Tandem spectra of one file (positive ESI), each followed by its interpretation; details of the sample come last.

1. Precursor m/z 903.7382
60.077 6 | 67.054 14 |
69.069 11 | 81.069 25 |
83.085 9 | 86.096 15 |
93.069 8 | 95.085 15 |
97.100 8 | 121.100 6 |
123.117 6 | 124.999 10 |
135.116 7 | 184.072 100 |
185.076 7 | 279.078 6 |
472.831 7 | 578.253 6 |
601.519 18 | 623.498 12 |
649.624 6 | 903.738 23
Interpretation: By mass alone: 135.116 C10H15+, 121.100 C9H13+, 97.100 C7H13+, 95.085 C7H11+, 93.069 C7H9+, 86.096 C5H12N+, 83.085 C6H11+, 81.069 C6H9+, 69.069 C5H9+, 67.054 C5H7+. It comes off at 12.8 min.

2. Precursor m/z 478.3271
57.069 10 "C4H9+" | 71.072 10 |
71.085 6 "C5H11+" | 72.088 3 |
81.069 6 "C6H9+" | 83.085 4 |
85.100 5 "C6H13+" | 86.096 100 "C5H12N+" |
87.094 3 | 87.099 26 |
95.085 4 "C7H11+" | 124.999 31 "C2H6O4P+" |
163.014 39 "C5H8O4P+" | 164.018 7 |
166.981 3 | 181.024 5 "C5H10O5P+" |
184.072 8 "C5H15NO4P+" | 185.077 3 |
378.876 2 | 419.254 3 |
420.256 20 | 434.008 3
Interpretation: Tentatively the lipid LPC 16:0 (C24H50NO7P, [M+H-H2O]+). It comes off at 12.8 min.

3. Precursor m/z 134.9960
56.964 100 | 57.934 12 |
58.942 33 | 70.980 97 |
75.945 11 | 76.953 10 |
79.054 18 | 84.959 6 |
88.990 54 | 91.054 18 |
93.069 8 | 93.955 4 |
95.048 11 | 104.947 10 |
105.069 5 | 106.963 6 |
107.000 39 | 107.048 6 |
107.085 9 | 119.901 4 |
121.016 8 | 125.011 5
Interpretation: Likely calcium adduct ion: CaC2H7O4+. It comes off at 12.8 min.

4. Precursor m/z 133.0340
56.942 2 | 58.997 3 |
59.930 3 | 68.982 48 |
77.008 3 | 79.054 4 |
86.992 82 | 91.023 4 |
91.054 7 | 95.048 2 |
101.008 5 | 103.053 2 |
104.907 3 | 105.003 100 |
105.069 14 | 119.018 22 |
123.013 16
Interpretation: Likely magnesium adduct ion: MgC3H9O4+. It comes off at 12.8 min.

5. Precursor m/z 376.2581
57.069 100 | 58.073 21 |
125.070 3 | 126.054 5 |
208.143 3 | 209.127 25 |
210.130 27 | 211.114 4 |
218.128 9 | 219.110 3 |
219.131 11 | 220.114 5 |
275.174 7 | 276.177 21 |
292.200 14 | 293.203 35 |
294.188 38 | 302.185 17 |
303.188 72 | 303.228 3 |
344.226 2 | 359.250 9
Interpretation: Tentatively CC(C)(C)C(=O)Nc1cc(NC(=O)C(C)(C)C)cc(NC(=O)C(C)(C)C)c1 (C21H33N3O3, [M+H]+). It comes off at 12.6 min.

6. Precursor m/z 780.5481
60.080 3 | 86.096 20 "C5H12N+" |
124.999 7 "C2H6O4P+" | 146.981 15 |
184.073 100 "C5H15NO4P+" | 599.493 4
Interpretation: Tentatively the lipid PC 36:5 (C44H78NO8P, [M+H]+). It comes off at 12.8 min.

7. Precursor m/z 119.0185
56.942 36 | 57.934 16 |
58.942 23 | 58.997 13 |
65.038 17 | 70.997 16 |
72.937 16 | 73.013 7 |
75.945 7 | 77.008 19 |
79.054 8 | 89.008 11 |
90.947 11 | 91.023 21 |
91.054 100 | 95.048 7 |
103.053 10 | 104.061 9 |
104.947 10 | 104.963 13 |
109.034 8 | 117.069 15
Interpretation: Likely inorganic or metal-containing ion. A better scan would help confirm this. It comes off at 12.8 min.

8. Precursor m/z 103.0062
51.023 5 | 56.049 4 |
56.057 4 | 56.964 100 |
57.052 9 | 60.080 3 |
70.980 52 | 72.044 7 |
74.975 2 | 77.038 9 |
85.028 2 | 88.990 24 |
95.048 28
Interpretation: Likely calcium adduct ion: CaC2H7O2+. It comes off at 12.8 min.

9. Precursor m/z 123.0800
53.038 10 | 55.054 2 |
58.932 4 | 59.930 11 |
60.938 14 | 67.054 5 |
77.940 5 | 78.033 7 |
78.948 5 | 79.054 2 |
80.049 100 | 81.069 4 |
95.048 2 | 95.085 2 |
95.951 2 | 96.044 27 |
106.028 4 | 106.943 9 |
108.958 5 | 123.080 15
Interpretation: Best ion formula, uncertain: C8H11O+. A better scan would help confirm this. Much of the strong signal is not assigned to this ion. It comes off at 12.8 min.

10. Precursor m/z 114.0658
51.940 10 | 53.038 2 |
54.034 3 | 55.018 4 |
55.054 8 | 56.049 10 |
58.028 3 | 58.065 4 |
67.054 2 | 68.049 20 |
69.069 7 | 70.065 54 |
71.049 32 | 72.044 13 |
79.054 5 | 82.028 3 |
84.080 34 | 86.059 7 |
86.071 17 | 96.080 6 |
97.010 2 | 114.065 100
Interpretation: Likely formula C4H7N3O ([M+H]+, ion C4H8N3O+). It comes off at 12.8 min.

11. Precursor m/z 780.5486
55.054 2 | 57.069 7 "C4H9+" |
67.054 7 "C5H7+" | 69.069 3 |
71.072 5 | 71.085 5 "C5H11+" |
81.069 10 "C6H9+" | 83.085 4 |
85.100 3 | 86.096 41 "C5H12N+" |
93.069 2 | 95.085 10 "C7H11+" |
109.100 5 "C8H13+" | 123.116 3 |
146.981 100 "C2H5NaO4P+" | 164.991 3 |
465.235 3 | 575.501 11 |
597.483 31 | 721.474 8 "C39H71NaO8P+" |
780.547 4 "C42H80NNaO8P+ precursor"
Interpretation: Likely formula C42H80NO8P ([M+Na]+, ion C42H80NNaO8P+). Class: Glycerophospholipids. It comes off at 12.7 min.

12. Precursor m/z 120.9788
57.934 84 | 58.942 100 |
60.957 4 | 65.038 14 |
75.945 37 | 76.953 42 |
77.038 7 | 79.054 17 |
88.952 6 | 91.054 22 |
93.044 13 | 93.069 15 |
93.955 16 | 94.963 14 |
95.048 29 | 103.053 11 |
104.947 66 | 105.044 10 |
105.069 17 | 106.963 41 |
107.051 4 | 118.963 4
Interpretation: Likely inorganic or metal-containing ion. It comes off at 12.6 min.

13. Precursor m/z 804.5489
57.069 11 "C4H9+" | 67.054 7 "C5H7+" |
71.072 9 | 71.085 8 "C5H11+" |
79.054 4 "C6H7+" | 81.069 7 "C6H9+" |
86.096 68 "C5H12N+" | 91.053 8 "C7H7+" |
93.069 4 "C7H9+" | 95.085 8 "C7H11+" |
105.069 4 "C8H9+" | 109.100 5 "C8H13+" |
119.084 4 | 124.999 4 |
146.981 100 "C2H5NaO4P+" | 184.072 53 |
185.076 13 | 186.076 8 |
313.273 8 "C19H37O3+" | 599.503 7 |
621.484 53 "C41H65O4+" | 745.472 8 "C41H71NaO8P+"
Interpretation: Likely formula C44H80NO8P ([M+Na]+, ion C44H80NNaO8P+). Class: Glycerophospholipids. It comes off at 12.8 min.

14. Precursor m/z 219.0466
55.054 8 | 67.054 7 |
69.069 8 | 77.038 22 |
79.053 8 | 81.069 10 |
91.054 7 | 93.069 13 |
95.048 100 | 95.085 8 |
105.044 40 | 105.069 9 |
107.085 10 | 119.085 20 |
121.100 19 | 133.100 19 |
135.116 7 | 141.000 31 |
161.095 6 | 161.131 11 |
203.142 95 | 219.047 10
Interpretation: Likely Diphenylsulfone, O=S(=O)(c1ccccc1)c1ccccc1 or a close isomer (C12H10O2S, [M+H]+). It comes off at 12.8 min.

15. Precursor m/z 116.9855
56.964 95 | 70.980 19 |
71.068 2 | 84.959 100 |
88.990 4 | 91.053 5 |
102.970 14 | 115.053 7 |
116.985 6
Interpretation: Likely inorganic or metal-containing ion. It comes off at 12.8 min.

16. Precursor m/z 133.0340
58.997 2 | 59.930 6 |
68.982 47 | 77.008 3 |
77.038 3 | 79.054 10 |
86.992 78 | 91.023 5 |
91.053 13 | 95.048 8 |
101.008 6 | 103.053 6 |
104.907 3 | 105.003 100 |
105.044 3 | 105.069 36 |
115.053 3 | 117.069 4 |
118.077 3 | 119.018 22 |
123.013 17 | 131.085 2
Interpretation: Likely magnesium adduct ion: MgC3H9O4+. It comes off at 12.6 min.

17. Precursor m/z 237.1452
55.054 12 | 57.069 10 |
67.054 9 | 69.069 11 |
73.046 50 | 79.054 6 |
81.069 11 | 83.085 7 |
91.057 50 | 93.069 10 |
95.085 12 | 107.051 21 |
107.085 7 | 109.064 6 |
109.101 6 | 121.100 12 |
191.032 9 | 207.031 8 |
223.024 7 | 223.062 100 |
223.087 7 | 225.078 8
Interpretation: Likely siloxane background ion. It comes off at 12.8 min.

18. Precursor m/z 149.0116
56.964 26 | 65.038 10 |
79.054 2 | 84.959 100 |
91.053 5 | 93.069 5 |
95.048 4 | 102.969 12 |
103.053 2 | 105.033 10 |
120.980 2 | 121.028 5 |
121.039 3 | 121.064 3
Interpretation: Likely calcium adduct ion: CaC3H9O4+. It comes off at 12.7 min.

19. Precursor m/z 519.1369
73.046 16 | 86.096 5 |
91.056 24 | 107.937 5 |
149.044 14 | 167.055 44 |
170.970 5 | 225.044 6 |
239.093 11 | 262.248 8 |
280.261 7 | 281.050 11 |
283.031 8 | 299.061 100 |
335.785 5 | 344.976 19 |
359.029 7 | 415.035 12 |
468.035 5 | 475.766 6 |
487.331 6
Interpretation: By mass alone: 149.044 C6H5N4O+, 86.096 C5H12N+. It comes off at 12.8 min.

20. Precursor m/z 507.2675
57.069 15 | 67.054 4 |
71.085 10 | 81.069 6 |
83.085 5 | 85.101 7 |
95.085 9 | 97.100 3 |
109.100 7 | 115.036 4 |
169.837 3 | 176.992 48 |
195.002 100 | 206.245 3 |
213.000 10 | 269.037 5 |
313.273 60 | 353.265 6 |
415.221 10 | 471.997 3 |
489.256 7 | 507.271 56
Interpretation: By mass alone: 109.100 C8H13+, 95.085 C7H11+, 85.101 C6H13+, 83.085 C6H11+, 81.069 C6H9+, 71.085 C5H11+, 57.069 C4H9+. It comes off at 12.7 min.

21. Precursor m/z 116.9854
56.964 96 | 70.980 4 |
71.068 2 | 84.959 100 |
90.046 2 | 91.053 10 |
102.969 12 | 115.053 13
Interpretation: Likely inorganic or metal-containing ion. It comes off at 12.6 min.

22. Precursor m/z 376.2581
55.054 4 "C4H7+" | 57.069 14 "C4H9+" |
58.073 4 | 69.069 8 "C5H9+" |
72.081 3 | 81.070 3 |
82.065 5 "C5H8N+" | 83.085 3 |
93.069 7 "C7H9+" | 95.085 6 "C7H11+" |
97.100 6 "C7H13+" | 110.096 3 |
111.116 4 "C8H15+" | 121.100 31 "C9H13+" |
138.127 100 "C9H16N+" | 180.956 3 |
198.967 3 | 240.268 29 |
277.178 3 | 295.192 4 |
303.191 3 | 304.193 7
Interpretation: Best ion formula, uncertain: C21H34N3O3+. It comes off at 12.6 min.
Chance of each structure for C21H33N3O3 [M+H]+: COC(=O)CC(NC(=O)C1CC2CCCC(C)C2N1)C1CCC(C#N)CC1 0.10; not listed 0.90

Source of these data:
Acquired on: Orbitrap Fusion Lumos
This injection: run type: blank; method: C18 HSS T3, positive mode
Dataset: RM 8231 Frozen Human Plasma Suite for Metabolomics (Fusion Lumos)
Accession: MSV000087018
